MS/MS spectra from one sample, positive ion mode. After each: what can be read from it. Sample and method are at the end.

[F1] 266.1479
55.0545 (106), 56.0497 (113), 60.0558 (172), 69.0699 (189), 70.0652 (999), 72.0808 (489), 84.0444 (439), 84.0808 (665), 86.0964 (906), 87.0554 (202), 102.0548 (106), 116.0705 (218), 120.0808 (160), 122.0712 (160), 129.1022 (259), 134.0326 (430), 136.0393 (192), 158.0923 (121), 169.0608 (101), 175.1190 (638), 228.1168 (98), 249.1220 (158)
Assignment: Best ion formula, uncertain: C11H21N3NaO3+. This ion alone may not settle the call. Confidence 0.57. Eluted at 0.6 min.
Annotated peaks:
  55.0545: C4H7+
  56.0497: C3H6N+
  69.0699: C5H9+
  70.0652: C4H8N+
  72.0808: C4H10N+
  84.0444: C4H6NO+
  84.0808: C5H10N+
  86.0964: C5H12N+
  87.0554: C3H7N2O+
  102.0548: C4H8NO2+
  116.0705: C5H10NO2+
  120.0808: C8H10N+
  122.0712: C6H8N3+
  129.1022: C6H13N2O+
  134.0326: C4H5N3NaO+
  136.0393: C7H6NO2+
  158.0923: C6H12N3O2+
  169.0608: C7H9N2O3+ (C4H12NNa lost)

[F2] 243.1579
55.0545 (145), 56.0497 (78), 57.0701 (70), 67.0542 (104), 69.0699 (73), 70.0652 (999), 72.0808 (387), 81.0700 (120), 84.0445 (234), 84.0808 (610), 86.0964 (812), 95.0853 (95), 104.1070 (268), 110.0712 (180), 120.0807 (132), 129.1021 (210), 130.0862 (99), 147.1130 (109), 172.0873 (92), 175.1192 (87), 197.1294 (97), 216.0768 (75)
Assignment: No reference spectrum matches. No formula scored well. Fragments with one fitting formula: 120.0807 C8H10N+, 110.0712 C5H8N3+, 104.1070 C5H14NO+, 95.0853 C7H11+, 86.0964 C5H12N+, 84.0808 C5H10N+, 81.0700 C6H9+, 72.0808 C4H10N+, 70.0652 C4H8N+, 69.0699 C5H9+, 67.0542 C5H7+, 57.0701 C4H9+, 56.0497 C3H6N+, 55.0545 C4H7+. Eluted at 2.2 min.

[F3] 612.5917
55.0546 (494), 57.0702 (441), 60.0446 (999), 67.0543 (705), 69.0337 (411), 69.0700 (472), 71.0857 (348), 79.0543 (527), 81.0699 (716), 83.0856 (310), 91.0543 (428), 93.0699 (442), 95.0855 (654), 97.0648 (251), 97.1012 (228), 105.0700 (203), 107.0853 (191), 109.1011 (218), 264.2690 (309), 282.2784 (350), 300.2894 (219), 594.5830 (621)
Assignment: Tentatively the lipid Cer 38:0;O3 (C38H77NO4, [M+H]+). Confidence 0.55. Eluted at 4.2 min.
Annotated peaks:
  55.0546: C4H7+
  57.0702: C4H9+
  60.0446: C2H6NO+
  67.0543: C5H7+
  69.0337: C4H5O+
  69.0700: C5H9+
  71.0857: C5H11+
  79.0543: C6H7+
  81.0699: C6H9+
  83.0856: C6H11+
  91.0543: C7H7+
  93.0699: C7H9+
  95.0855: C7H11+
  97.0648: C6H9O+
  97.1012: C7H13+
  105.0700: C8H9+
  107.0853: C8H11+
  109.1011: C8H13+
  264.2690: C18H34N+
  282.2784: C18H36NO+
  300.2894: C18H38NO2+
  594.5830: C38H76NO3+ (H2O lost)

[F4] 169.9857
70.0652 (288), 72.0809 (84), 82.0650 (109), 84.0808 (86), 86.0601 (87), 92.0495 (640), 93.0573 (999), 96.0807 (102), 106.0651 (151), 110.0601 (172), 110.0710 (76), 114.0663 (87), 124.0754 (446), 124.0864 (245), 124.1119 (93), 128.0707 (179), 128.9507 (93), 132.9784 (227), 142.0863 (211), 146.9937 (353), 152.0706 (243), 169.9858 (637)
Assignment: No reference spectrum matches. No formula scored well. Eluted at 0.8 min.

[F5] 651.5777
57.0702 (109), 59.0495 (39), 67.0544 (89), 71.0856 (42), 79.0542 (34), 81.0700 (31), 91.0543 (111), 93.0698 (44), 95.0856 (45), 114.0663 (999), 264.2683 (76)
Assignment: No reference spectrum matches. Ranked ion formulas (unconfirmed): C38H75N4O4+ (score 0.31, explains 90%). Fragments with one fitting formula: 114.0663 C4H8N3O+, 91.0543 C7H7+, 67.0544 C5H7+, 57.0702 C4H9+. Eluted at 4.0 min.

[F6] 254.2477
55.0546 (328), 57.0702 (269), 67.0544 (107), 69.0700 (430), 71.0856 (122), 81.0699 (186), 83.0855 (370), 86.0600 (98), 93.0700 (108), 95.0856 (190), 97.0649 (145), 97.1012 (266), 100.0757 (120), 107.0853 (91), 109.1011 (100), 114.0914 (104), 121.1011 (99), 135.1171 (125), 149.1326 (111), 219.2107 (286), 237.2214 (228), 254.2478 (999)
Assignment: Ion C16H32NO+, likely [M+H]+ of C16H31NO; structure open. Likely class: Fatty Acyls. Confidence 0.75. Eluted at 3.2 min.
Annotated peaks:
  55.0546: C4H7+
  57.0702: C4H9+
  67.0544: C5H7+
  69.0700: C5H9+
  71.0856: C5H11+
  81.0699: C6H9+
  83.0855: C6H11+
  86.0600: C4H8NO+
  93.0700: C7H9+
  95.0856: C7H11+
  97.0649: C6H9O+
  97.1012: C7H13+
  100.0757: C5H10NO+
  107.0853: C8H11+
  109.1011: C8H13+
  114.0914: C6H12NO+
  121.1011: C9H13+
  135.1171: C10H15+
  219.2107: C16H27+ (H2O + NH3 lost)
  237.2214: C16H29O+ (NH3 lost)
  254.2478: precursor

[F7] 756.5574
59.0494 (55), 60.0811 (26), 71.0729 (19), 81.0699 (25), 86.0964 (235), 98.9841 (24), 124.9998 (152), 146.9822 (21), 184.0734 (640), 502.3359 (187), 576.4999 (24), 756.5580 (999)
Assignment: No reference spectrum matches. Ranked ion formulas (unconfirmed): C40H79NNaO10+ (score 0.13, explains 85%). Fragments with one fitting formula: 86.0964 C5H12N+, 59.0494 C3H7O+. Eluted at 3.5 min.

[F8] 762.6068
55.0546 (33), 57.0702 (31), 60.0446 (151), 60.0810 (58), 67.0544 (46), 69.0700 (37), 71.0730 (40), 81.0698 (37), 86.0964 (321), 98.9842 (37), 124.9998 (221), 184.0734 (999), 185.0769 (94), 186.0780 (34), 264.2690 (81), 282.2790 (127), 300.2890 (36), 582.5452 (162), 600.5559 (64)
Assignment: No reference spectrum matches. No formula scored well. Losses from the precursor: C6H12O6 to 582.5452. Fragments with one fitting formula: 86.0964 C5H12N+, 60.0810 C3H10N+, 60.0446 C2H6NO+. Eluted at 3.6 min.

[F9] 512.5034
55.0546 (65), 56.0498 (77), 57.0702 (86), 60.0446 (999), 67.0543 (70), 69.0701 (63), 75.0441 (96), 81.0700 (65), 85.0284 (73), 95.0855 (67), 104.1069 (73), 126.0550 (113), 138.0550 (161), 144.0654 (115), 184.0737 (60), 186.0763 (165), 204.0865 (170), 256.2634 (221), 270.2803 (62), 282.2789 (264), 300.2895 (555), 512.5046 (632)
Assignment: Best ion formula, uncertain: C32H66NO3+. Confidence 0.70. Eluted at 3.4 min.
Annotated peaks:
  55.0546: C4H7+
  56.0498: C3H6N+
  57.0702: C4H9+
  60.0446: C2H6NO+
  67.0543: C5H7+
  69.0701: C5H9+
  75.0441: C3H7O2+
  81.0700: C6H9+
  85.0284: C4H5O2+
  95.0855: C7H11+
  104.1069: C5H14NO+
  256.2634: C16H34NO+
  282.2789: C18H36NO+
  300.2895: C18H38NO2+
  512.5046: precursor

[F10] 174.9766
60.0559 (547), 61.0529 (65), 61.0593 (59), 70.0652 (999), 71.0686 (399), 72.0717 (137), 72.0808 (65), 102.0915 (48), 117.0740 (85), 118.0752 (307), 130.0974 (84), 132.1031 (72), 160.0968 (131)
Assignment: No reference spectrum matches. No formula scored well. Eluted at 0.2 min.

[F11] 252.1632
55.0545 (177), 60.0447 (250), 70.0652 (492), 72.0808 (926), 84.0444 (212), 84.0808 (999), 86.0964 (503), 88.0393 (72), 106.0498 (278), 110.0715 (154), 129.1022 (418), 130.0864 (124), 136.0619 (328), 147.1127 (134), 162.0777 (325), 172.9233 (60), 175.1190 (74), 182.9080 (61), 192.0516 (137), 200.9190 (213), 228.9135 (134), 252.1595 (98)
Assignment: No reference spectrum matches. Ranked ion formulas (unconfirmed): C11H26NO3S+ (score 0.10, explains 58%). Fragments with one fitting formula: 106.0498 C3H8NO3+, 86.0964 C5H12N+, 72.0808 C4H10N+, 60.0447 C2H6NO+. Eluted at 1.3 min.

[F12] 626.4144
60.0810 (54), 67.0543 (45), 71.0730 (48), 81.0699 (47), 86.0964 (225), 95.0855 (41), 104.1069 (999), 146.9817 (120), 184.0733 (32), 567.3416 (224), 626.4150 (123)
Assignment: Tentatively the lipid LPC 24:2 (C32H62NO7P, [M+Na]+). Confidence 0.54. Eluted at 3.2 min.
Annotated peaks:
  60.0810: C3H10N+
  67.0543: C5H7+
  81.0699: C6H9+
  86.0964: C5H12N+
  95.0855: C7H11+
  104.1069: C5H14NO+
  146.9817: C2H5NaO4P+
  567.3416: C29H53NaO7P+ (C3H9N lost)
  626.4150: precursor

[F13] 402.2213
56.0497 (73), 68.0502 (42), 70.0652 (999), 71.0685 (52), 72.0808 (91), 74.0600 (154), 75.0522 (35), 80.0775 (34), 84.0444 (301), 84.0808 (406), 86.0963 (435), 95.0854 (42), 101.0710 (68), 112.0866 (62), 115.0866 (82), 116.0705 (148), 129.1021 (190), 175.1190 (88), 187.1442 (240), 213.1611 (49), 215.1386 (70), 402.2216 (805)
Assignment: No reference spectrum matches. No formula scored well. Fragments with one fitting formula: 129.1021 C6H13N2O+, 116.0705 C5H10NO2+, 115.0866 C5H11N2O+, 112.0866 C5H10N3+, 101.0710 C4H9N2O+, 86.0963 C5H12N+, 84.0808 C5H10N+, 84.0444 C4H6NO+, 74.0600 C3H8NO+, 72.0808 C4H10N+, 70.0652 C4H8N+, 56.0497 C3H6N+. Eluted at 0.8 min.

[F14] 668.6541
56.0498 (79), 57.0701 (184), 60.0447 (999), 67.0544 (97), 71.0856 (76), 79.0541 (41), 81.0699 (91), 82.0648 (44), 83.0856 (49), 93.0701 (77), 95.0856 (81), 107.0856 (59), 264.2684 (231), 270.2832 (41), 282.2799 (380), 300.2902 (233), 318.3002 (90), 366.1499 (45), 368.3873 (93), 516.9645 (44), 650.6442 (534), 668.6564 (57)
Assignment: Probably Cer 42:0;O3, C42H85NO4, as [M+H]+. Confidence 0.70. Eluted at 4.9 min.
Annotated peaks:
  56.0498: C3H6N+
  57.0701: C4H9+
  60.0447: C2H6NO+
  67.0544: C5H7+
  71.0856: C5H11+
  79.0541: C6H7+
  81.0699: C6H9+
  82.0648: C5H8N+
  83.0856: C6H11+
  93.0701: C7H9+
  95.0856: C7H11+
  107.0856: C8H11+
  264.2684: C18H34N+
  282.2799: C18H36NO+
  300.2902: C18H38NO2+
  318.3002: C18H40NO3+
  368.3873: C24H50NO+
  650.6442: C42H84NO3+ (H2O lost)
  668.6564: precursor

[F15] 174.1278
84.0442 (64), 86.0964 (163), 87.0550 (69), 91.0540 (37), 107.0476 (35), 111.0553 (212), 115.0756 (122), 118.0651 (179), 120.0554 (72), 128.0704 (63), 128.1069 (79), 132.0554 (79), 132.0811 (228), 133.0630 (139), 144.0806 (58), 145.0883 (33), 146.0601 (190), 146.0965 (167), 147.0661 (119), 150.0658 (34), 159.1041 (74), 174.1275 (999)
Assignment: The ion is C12H16N+. Eluted at 5.6 min.

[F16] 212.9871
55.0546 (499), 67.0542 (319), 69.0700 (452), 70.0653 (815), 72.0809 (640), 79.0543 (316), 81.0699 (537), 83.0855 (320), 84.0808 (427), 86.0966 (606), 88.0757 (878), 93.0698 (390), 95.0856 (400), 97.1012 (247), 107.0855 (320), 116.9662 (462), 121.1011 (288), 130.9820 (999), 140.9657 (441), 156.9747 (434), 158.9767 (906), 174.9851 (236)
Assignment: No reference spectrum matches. No formula scored well. Eluted at 1.0 min.

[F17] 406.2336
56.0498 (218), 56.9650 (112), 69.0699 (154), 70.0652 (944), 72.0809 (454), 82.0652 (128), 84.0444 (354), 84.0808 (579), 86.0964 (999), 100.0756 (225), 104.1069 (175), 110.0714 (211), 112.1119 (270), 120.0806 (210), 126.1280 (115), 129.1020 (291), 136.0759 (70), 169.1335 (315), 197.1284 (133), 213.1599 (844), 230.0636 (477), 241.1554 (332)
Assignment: Best ion formula, uncertain: C21H32N3O5+. Likely class: Carboxylic acids and derivatives. Confidence 0.69. Eluted at 2.6 min.
Annotated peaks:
  56.0498: C3H6N+
  69.0699: C5H9+
  70.0652: C4H8N+
  72.0809: C4H10N+
  82.0652: C5H8N+
  84.0444: C4H6NO+
  84.0808: C5H10N+
  86.0964: C5H12N+
  100.0756: C5H10NO+
  104.1069: C5H14NO+
  110.0714: C5H8N3+
  112.1119: C7H14N+
  120.0806: C8H10N+
  126.1280: C8H16N+
  129.1020: C6H13N2O+
  136.0759: C8H10NO+
  169.1335: C9H17N2O+
  197.1284: C10H17N2O2+
  213.1599: C11H21N2O2+
  241.1554: C12H21N2O3+

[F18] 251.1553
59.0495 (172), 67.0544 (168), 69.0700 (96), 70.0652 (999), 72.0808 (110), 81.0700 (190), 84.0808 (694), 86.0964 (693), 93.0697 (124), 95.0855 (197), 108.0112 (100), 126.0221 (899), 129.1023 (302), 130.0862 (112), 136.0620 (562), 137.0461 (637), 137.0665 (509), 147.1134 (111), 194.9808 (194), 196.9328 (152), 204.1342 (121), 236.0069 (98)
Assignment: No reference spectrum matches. No formula scored well. Fragments with one fitting formula: 147.1134 C6H15N2O2+, 130.0862 C6H12NO2+, 129.1023 C6H13N2O+, 95.0855 C7H11+, 93.0697 C7H9+, 86.0964 C5H12N+, 84.0808 C5H10N+, 81.0700 C6H9+, 72.0808 C4H10N+, 70.0652 C4H8N+, 69.0700 C5H9+, 67.0544 C5H7+. Eluted at 0.7 min.

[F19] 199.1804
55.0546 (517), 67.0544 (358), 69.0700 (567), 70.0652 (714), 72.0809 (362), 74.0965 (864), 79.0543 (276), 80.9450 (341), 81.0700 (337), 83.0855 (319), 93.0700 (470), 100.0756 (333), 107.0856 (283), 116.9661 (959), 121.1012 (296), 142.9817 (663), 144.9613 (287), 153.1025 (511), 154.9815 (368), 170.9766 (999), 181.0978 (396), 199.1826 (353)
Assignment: Best ion formula, uncertain: C11H23N2O+. A better scan would help confirm this. Confidence 0.73. Eluted at 1.1 min.
Annotated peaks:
  55.0546: C4H7+
  67.0544: C5H7+
  69.0700: C5H9+
  70.0652: C4H8N+
  72.0809: C4H10N+
  74.0965: C4H12N+
  79.0543: C6H7+
  81.0700: C6H9+
  83.0855: C6H11+
  93.0700: C7H9+
  100.0756: C5H10NO+ (C6H13N lost)
  107.0856: C8H11+ (C3H12N2O lost)
  121.1012: C9H13+ (C2H10N2O lost)
  199.1826: precursor

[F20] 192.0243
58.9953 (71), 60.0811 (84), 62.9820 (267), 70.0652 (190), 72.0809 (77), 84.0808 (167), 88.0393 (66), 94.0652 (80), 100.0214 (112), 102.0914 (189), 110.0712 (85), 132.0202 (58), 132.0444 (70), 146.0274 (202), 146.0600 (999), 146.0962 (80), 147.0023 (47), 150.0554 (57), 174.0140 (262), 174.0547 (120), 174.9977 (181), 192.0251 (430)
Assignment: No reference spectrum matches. No formula scored well. Losses from the precursor: NH3 to 174.9977, H2O to 174.0140, C5H7NO3 to 62.9820. Eluted at 0.4 min.

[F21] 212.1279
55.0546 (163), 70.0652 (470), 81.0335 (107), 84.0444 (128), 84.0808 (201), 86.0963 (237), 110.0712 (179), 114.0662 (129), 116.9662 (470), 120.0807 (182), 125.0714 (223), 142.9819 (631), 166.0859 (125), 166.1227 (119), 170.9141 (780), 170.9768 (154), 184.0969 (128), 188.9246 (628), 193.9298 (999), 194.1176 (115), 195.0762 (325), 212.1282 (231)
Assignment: The ion is C11H18NO3+. This ion alone may not settle the call. Some main peaks are unassigned, so the spectrum may be mixed. Eluted at 1.0 min.

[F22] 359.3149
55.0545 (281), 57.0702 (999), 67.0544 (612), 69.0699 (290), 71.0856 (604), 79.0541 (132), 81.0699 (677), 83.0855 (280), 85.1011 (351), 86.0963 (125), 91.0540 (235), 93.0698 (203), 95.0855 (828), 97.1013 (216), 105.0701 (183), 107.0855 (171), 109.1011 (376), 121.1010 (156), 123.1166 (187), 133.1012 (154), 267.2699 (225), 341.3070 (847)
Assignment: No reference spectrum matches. No formula scored well. Fragments with one fitting formula: 133.1012 C10H13+, 123.1166 C9H15+, 121.1010 C9H13+, 109.1011 C8H13+, 107.0855 C8H11+, 105.0701 C8H9+, 97.1013 C7H13+, 95.0855 C7H11+, 93.0698 C7H9+, 91.0540 C7H7+, 86.0963 C5H12N+, 85.1011 C6H13+, 83.0855 C6H11+, 81.0699 C6H9+, 79.0541 C6H7+, 71.0856 C5H11+, 69.0699 C5H9+, 67.0544 C5H7+, 57.0702 C4H9+, 55.0545 C4H7+. Eluted at 3.4 min.

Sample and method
Source: Mus musculus
Mass spectrometer: Q Exactive
Preparation in this study: Aqueous-organic mixed extraction of frozen tissue; reverse phase C8 LC, Q Exactive Plus, positive ESI, data-dependent MS2; sulfadimethoxine and sulfachloropyridazine internal standards.
Study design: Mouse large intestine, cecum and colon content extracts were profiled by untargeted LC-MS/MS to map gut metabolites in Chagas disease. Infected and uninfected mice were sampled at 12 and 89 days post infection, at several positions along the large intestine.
Material: large intestine tissue
Treatment: Trypanosoma cruzi infection
Time: 89 days post infection
Setting: 5 cm from anus
Health: Chagas disease
Method: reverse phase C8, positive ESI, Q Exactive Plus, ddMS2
Study: Mice GIMap Large-Intestine Positive
